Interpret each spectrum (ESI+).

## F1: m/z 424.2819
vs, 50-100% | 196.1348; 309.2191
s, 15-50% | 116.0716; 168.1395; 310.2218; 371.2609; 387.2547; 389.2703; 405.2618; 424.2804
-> C22H38N3O5+; most likely C22H37N3O5 as [M+H]+. No structure assigned. (p = 0.89). Observed at 4.8 min.
Peak assignments: m/z 116.0716 C5H10NO2+; m/z 168.1395 C10H18NO+; m/z 196.1348 C11H18NO2+; m/z 309.2191 C17H29N2O3+; m/z 424.2804 C22H38N3O5+ precursor

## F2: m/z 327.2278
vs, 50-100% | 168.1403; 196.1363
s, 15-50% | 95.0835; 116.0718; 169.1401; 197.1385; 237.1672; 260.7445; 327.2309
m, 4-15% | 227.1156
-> C17H31N2O4+; most likely C17H30N2O4 as [M+H]+. No structure assigned. A better scan would help confirm this. (p = 0.73). Observed at 4.8 min.
Peak assignments: m/z 116.0718 C5H10NO2+; m/z 168.1403 C10H18NO+; m/z 196.1363 C11H18NO2+; m/z 327.2309 C17H31N2O4+ precursor

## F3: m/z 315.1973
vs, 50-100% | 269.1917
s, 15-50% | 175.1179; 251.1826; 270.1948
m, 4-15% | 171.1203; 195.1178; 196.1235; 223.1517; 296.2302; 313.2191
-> C20H27O3+; most likely C20H26O3 as [M+H]+. No structure assigned. (p = 0.78). Observed at 4.8 min.
Peak assignments: m/z 195.1178 C15H15+; m/z 223.1517 C17H19+ loss of C3H8O3; m/z 251.1826 C19H23+ loss of CH2O2 + H2O; m/z 269.1917 C19H25O+ loss of CH2O2

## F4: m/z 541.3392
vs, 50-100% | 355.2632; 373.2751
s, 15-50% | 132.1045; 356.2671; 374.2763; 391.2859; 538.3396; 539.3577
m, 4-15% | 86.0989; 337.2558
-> The ion is C29H49O9+. A better scan would help confirm this. Much of the strong signal is not assigned to this ion. Observed at 4.8 min.

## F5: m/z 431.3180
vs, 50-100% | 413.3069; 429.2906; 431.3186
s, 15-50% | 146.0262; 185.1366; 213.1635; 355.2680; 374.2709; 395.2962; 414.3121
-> Ion formula probably C27H43O4+. (p = 0.83). Observed at 4.9 min.
Peak assignments: m/z 213.1635 C16H21+; m/z 355.2680 C24H35O2+ loss of C3H8O2; m/z 395.2962 C27H39O2+ loss of 2 H2O; m/z 413.3069 C27H41O3+ loss of H2O; m/z 431.3186 C27H43O4+ precursor

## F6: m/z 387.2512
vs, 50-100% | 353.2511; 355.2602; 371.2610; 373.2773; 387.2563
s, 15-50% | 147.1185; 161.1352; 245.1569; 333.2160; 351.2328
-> The ion is C24H35O4+. A better scan would help confirm this. Observed at 4.9 min.

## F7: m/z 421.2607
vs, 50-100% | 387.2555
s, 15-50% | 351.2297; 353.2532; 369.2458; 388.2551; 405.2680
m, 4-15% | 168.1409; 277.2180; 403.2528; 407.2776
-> Ion formula probably C24H37O6+. Observed at 5.0 min.

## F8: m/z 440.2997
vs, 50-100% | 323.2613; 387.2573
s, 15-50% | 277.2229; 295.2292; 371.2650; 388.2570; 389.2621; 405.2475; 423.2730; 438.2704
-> Ion formula probably C24H42NO6+. Another ion of the same compound would help confirm this. Observed at 5.0 min.

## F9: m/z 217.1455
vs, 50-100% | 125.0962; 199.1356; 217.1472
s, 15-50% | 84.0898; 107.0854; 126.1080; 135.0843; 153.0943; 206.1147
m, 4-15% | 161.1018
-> The ion is C11H21O4+. A better scan would help confirm this. Observed at 5.0 min.

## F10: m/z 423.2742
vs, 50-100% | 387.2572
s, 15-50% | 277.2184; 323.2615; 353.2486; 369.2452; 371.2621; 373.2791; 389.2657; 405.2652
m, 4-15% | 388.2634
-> Ion formula probably C24H39O6+. (p = 0.51). Observed at 5.0 min.
Peak assignments: m/z 277.2184 C18H29O2+; m/z 323.2615 C20H35O3+; m/z 369.2452 C24H33O3+ loss of 3 H2O; m/z 387.2572 C24H35O4+ loss of 2 H2O; m/z 405.2652 C24H37O5+ loss of H2O

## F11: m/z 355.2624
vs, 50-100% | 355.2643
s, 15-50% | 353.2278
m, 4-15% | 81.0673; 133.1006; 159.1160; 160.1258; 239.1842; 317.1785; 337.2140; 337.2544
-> The ion is C24H35O2+. A better scan would help confirm this. Observed at 5.0 min.

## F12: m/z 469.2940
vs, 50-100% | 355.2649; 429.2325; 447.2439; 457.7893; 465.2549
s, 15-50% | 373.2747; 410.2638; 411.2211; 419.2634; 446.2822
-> Ion formula probably C27H42NaO5+. Another ion of the same compound would help confirm this. Much of the strong signal is not assigned to this ion. Observed at 5.1 min.

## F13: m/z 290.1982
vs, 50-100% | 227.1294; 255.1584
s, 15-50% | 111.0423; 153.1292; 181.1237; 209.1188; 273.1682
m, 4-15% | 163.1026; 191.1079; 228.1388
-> Ion formula probably C14H28NO5+. (p = 0.81). Observed at 5.2 min.
Peak assignments: m/z 153.1292 C10H17O+; m/z 181.1237 C11H17O2+; m/z 191.1079 C12H15O2+ loss of C2H13NO3; m/z 209.1188 C12H17O3+ loss of C2H11NO2; m/z 227.1294 C12H19O4+ loss of C2H9NO; m/z 255.1584 C14H23O4+ loss of H2O + NH3

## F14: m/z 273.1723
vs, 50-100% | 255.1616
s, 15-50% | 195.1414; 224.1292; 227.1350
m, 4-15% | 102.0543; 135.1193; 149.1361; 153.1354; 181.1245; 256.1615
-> Ion formula probably C14H25O5+. Another ion of the same compound would help confirm this. (p = 0.89). Observed at 5.3 min.
Peak assignments: m/z 135.1193 C10H15+; m/z 181.1245 C11H17O2+ loss of C3H8O3; m/z 195.1414 C12H19O2+ loss of C2H6O3; m/z 255.1616 C14H23O4+ loss of H2O

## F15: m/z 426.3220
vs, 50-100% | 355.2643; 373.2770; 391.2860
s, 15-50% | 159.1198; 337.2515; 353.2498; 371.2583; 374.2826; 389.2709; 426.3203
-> Likely cholic acid, CC(CCC(=O)O)C1CCC2C3C(O)CC4CC(O)CCC4(C)C3CC(O)C12C or a close isomer (C24H40O5, [M+NH4]+). Likely class: Steroids and steroid derivatives. (p = 0.87). Observed at 5.3 min.
Peak assignments: m/z 159.1198 C12H15+; m/z 337.2515 C24H33O+ loss of H11NO4; m/z 355.2643 C24H35O2+ loss of H9NO3; m/z 373.2770 C24H37O3+ loss of 2 H2O + NH3; m/z 391.2860 C24H39O4+ loss of H2O + NH3; m/z 426.3203 C24H44NO5+ precursor
Structure candidates for C24H40O5 [M+NH4]+, most likely first: cholic acid, CC(CCC(=O)O)C1CCC2C3C(O)CC4CC(O)CCC4(C)C3CC(O)C12C 0.34; Muricholic acid, CC(CCC(=O)O)C1CCC2C3C(O)C(O)C4CC(O)CCC4(C)C3CCC12C 0.16; 1,3,12-Trihydroxycholan-24-oic acid, CC(CCC(=O)O)C1CCC2C3CCC4CC(O)CC(O)C4(C)C3CC(O)C12C 0.05; avicholic acid, CC(CCC(=O)O)C1C(O)CC2C3C(O)CC4CC(O)CCC4(C)C3CCC21C 0.04; 6a,12a-Dihydroxylithocholic acid, CC(CCC(=O)O)C1CCC2C3CC(O)C4CC(O)CCC4(C)C3CC(O)C12C 0.04; other 0.37

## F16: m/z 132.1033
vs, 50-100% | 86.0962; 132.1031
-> C6H14NO2+; most likely C6H13NO2 as [M+H]+. No structure assigned. Likely class: Carboxylic acids and derivatives. (p = 0.83). Observed at 5.3 min.
Peak assignments: m/z 86.0962 C5H12N+ loss of CH2O2; m/z 132.1031 C6H14NO2+ precursor
Structure candidates for C6H13NO2 [M+H]+, most likely first: Isoleucine, CCC(C)C(N)C(=O)O 0.30; Leucine, CC(C)CC(N)C(=O)O 0.06; other 0.64

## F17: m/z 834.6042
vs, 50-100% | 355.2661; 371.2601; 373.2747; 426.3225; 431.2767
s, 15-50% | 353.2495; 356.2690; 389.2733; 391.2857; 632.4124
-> Ion formula probably C48H84NO10+. Likely class: Steroids and steroid derivatives. (p = 0.88). Observed at 5.4 min.
Peak assignments: m/z 353.2495 C24H33O2+; m/z 355.2661 C24H35O2+; m/z 371.2601 C24H35O3+; m/z 373.2747 C24H37O3+; m/z 389.2733 C24H37O4+; m/z 391.2857 C24H39O4+; m/z 431.2767 C33H35+

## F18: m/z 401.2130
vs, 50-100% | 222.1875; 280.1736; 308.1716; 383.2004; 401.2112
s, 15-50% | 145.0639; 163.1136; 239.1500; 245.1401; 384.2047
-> C19H33N2O5S+; most likely C19H32N2O5S as [M+H]+. No structure assigned. (p = 0.75). Observed at 5.4 min.
Peak assignments: m/z 163.1136 C11H15O+; m/z 222.1875 C14H24NO+; m/z 239.1500 C14H23OS+; m/z 280.1736 C16H26NOS+; m/z 308.1716 C17H26NO2S+ loss of C2H7NO3; m/z 383.2004 C19H31N2O4S+ loss of H2O; m/z 401.2112 C19H33N2O5S+ precursor

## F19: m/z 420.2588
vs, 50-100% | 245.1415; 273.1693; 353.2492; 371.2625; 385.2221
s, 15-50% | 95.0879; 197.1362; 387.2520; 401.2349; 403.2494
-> Losses from the precursor: H2O + NH3 to 385.2221. By mass alone: 95.0879 C7H11+. Formula: undetermined. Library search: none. Observed at 5.4 min.

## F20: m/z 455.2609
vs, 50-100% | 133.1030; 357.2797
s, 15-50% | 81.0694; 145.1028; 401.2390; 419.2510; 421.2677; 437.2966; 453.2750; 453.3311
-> By mass alone: 145.1028 C11H13+. Formula: undetermined. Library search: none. Observed at 5.4 min.

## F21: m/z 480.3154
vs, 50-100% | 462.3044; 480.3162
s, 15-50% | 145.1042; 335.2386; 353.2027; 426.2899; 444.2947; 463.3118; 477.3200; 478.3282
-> Ion formula probably C27H46NO4S+. A better scan would help confirm this. (p = 0.80). Observed at 5.4 min.
Peak assignments: m/z 335.2386 C24H31O+; m/z 426.2899 C27H40NOS+ loss of 3 H2O; m/z 444.2947 C27H42NO2S+ loss of 2 H2O; m/z 462.3044 C27H44NO3S+ loss of H2O; m/z 480.3162 C27H46NO4S+ precursor
Structure candidates for C27H45NO4S [M+H]+, most likely first: CSCCNC(=O)CCC(C)C1CCC2C3C(=O)CC4CC(O)CCC4(C)C3CC(O)C12C 0.28; other 0.72

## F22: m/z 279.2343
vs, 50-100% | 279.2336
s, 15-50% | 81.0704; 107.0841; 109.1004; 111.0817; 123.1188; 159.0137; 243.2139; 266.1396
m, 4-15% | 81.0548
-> Ion formula probably C18H31O2+. Observed at 5.5 min.

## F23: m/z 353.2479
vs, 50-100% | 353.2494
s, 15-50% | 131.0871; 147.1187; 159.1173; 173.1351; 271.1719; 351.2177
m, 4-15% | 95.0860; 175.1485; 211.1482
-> Ion formula probably C24H33O2+. A better scan would help confirm this. (p = 0.78). Observed at 5.5 min.
Peak assignments: m/z 95.0860 C7H11+; m/z 131.0871 C10H11+; m/z 147.1187 C11H15+; m/z 159.1173 C12H15+; m/z 173.1351 C13H17+; m/z 175.1485 C13H19+; m/z 211.1482 C16H19+; m/z 271.1719 C18H23O2+ loss of C6H10; m/z 353.2494 C24H33O2+ precursor

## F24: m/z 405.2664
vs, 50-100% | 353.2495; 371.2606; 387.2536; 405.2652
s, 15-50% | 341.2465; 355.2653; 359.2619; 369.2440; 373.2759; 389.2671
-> The ion is C24H37O5+. (p = 0.99). Observed at 5.5 min.
Peak assignments: m/z 341.2465 C23H33O2+ loss of CH2O2 + H2O; m/z 359.2619 C23H35O3+ loss of CH2O2; m/z 369.2440 C24H33O3+ loss of 2 H2O; m/z 387.2536 C24H35O4+ loss of H2O; m/z 405.2652 C24H37O5+ precursor

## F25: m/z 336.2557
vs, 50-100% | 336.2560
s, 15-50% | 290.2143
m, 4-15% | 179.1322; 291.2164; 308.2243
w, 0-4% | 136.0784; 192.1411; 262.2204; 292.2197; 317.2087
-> C20H34NO3+; most likely C20H33NO3 as [M+H]+. No structure assigned. (p = 0.79). Observed at 5.5 min.
Peak assignments: m/z 136.0784 C8H10NO+; m/z 192.1411 C12H18NO+; m/z 262.2204 C17H28NO+ loss of C3H6O2; m/z 290.2143 C18H28NO2+ loss of C2H6O; m/z 308.2243 C18H30NO3+ loss of C2H4; m/z 336.2560 C20H34NO3+ precursor

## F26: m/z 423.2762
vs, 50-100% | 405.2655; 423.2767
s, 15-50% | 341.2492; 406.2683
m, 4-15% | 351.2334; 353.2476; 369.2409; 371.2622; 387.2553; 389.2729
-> C24H39O6+; most likely C24H38O6 as [M+H]+. No structure assigned. (p = 0.89). Observed at 5.5 min.
Peak assignments: m/z 341.2492 C23H33O2+ loss of CH6O4; m/z 351.2334 C24H31O2+ loss of H8O4; m/z 369.2409 C24H33O3+ loss of 3 H2O; m/z 387.2553 C24H35O4+ loss of 2 H2O; m/z 405.2655 C24H37O5+ loss of H2O; m/z 423.2767 C24H39O6+ precursor

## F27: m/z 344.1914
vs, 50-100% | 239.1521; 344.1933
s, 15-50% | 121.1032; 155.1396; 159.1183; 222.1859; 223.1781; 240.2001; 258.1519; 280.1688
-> C17H30NO4S+; most likely C17H29NO4S as [M+H]+. No structure assigned. A better scan would help confirm this. (p = 0.73). Observed at 5.5 min.
Peak assignments: m/z 121.1032 C9H13+; m/z 159.1183 C12H15+; m/z 222.1859 C14H24NO+; m/z 240.2001 C14H26NO2+; m/z 344.1933 C17H30NO4S+ precursor

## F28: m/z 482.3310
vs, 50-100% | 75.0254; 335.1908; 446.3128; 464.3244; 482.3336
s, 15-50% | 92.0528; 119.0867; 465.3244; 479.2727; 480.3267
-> Tentatively CSCCNC(=O)CCC(C)C1CCC2C3C(O)CC4CC(O)CCC4(C)C3CC(O)C12C or a related isomer (C27H47NO4S, [M+H]+). Likely class: Steroids and steroid derivatives. A better scan would help confirm this. (p = 0.52). Observed at 5.6 min.
Peak assignments: m/z 92.0528 C3H10NS+; m/z 119.0867 C9H11+; m/z 446.3128 C27H44NO2S+ loss of 2 H2O; m/z 464.3244 C27H46NO3S+ loss of H2O; m/z 482.3336 C27H48NO4S+ precursor
Structure candidates for C27H47NO4S [M+H]+, most likely first: CSCCNC(=O)CCC(C)C1CCC2C3C(O)CC4CC(O)CCC4(C)C3CC(O)C12C 0.37; CSCCNC(=O)CCC(C)C1CCC2C3C(O)C(O)C4CC(O)CCC4(C)C3CCC12C 0.11; other 0.52

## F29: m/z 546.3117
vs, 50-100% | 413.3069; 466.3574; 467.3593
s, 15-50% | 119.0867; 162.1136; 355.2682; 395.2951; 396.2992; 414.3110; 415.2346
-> Ion formula probably C27H48NO8S+. (p = 0.57). Observed at 5.6 min.
Peak assignments: m/z 119.0867 C9H11+; m/z 162.1136 C7H16NO3+; m/z 413.3069 C24H45O3S+; m/z 466.3574 C27H48NO5+ loss of SO3

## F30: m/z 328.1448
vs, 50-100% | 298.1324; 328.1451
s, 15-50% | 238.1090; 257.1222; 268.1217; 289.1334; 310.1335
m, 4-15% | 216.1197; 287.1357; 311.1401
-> Losses from the precursor: H2O to 310.1335, CH2O to 298.1324, C2H4O2 to 268.1217. Formula: undetermined. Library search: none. Observed at 5.7 min.

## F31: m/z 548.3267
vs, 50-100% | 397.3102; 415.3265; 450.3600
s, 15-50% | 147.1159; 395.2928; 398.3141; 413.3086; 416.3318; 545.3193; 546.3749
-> Ion formula probably C27H50NO8S+. A better scan would help confirm this. (p = 0.75). Observed at 5.8 min.
Peak assignments: m/z 413.3086 C24H45O3S+; m/z 415.3265 C24H47O3S+; m/z 450.3600 C27H48NO4+ loss of H2O4S

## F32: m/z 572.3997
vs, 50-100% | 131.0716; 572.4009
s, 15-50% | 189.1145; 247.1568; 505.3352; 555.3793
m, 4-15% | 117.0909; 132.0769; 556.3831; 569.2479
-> C27H58NO11+; most likely C27H54O11 as [M+NH4]+. No structure assigned. A better scan would help confirm this. (p = 0.89). Observed at 5.8 min.
Peak assignments: m/z 117.0909 C6H13O2+; m/z 131.0716 C6H11O3+; m/z 189.1145 C9H17O4+; m/z 247.1568 C12H23O5+; m/z 505.3352 C26H49O9+ loss of CH9NO2; m/z 555.3793 C27H55O11+ loss of NH3; m/z 572.4009 C27H58NO11+ precursor

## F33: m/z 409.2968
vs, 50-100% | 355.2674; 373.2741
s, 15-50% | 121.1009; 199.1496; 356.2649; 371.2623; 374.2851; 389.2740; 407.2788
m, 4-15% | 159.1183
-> Likely Muricholic acid, CC(CCC(=O)O)C1CCC2C3C(O)C(O)C4CC(O)CCC4(C)C3CCC12C or a close isomer (C24H40O5, [M+H]+). (p = 0.75). Observed at 5.8 min.
Peak assignments: m/z 121.1009 C9H13+; m/z 159.1183 C12H15+; m/z 199.1496 C15H19+; m/z 355.2674 C24H35O2+ loss of 3 H2O; m/z 373.2741 C24H37O3+ loss of 2 H2O
Structure candidates for C24H40O5 [M+H]+, most likely first: Muricholic acid, CC(CCC(=O)O)C1CCC2C3C(O)C(O)C4CC(O)CCC4(C)C3CCC12C 0.17; 3alpha,11beta,12beta-Trihydroxy-5beta-cholan-24-oic Acid, CC(CCC(=O)O)C1CCC2C3CCC4CC(O)CCC4(C)C3C(O)C(O)C12C 0.04; 3beta,5alpha,6beta-Trihydroxycholan-24-oic Acid, CC(CCC(=O)O)C1CCC2C3CC(O)C4(O)CC(O)CCC4(C)C3CCC12C 0.03; other 0.76

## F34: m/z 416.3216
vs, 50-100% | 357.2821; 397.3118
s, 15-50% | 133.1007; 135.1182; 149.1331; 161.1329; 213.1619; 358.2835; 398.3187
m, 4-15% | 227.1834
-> The ion is C26H42NO3+. A better scan would help confirm this. (p = 0.94). Observed at 5.8 min.
Peak assignments: m/z 133.1007 C10H13+; m/z 135.1182 C10H15+; m/z 149.1331 C11H17+; m/z 161.1329 C12H17+; m/z 227.1834 C17H23+; m/z 357.2821 C24H37O2+ loss of C2H5NO

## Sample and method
Organism or sample type: Mus musculus
MS platform: maXis
Preparation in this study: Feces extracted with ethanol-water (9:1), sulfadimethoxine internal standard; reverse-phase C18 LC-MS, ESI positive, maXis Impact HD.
Sample metadata: material: feces; antibiotics: none; health: NASH, HCC, CD8KO; time: 11 months; genotype: Cd8a knockout; strain: C57Bl/6; treatment: high-fat diet; extract: ethanol-water (9:1); method: reverse phase C18, ESI positive, maXis Impact HD
Data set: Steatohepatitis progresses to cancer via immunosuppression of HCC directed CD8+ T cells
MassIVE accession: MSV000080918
